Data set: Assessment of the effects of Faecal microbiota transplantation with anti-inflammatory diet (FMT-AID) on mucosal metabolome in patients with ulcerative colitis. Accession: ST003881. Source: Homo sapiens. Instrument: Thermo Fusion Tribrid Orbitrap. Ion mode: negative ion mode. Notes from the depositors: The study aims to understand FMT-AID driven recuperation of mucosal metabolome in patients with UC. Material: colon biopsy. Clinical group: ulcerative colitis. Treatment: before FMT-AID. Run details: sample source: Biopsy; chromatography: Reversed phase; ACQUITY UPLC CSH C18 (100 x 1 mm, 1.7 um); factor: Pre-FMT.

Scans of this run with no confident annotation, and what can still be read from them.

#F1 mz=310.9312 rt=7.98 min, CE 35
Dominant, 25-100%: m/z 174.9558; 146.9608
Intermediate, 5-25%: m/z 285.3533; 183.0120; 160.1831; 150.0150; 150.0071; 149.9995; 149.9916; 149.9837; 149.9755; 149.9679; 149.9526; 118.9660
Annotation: Reads as inorganic or metal-containing ion. (p = 0.80)

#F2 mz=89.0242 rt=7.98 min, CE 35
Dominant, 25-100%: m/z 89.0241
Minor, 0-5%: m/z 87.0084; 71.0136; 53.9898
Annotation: Ion formula C3H5O3-; adduct and structure open. May be an in-source fragment.

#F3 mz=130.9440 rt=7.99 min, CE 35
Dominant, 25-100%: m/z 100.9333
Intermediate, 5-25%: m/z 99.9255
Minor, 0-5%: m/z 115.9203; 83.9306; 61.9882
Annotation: Reads as inorganic or metal-containing ion. (p = 0.80)
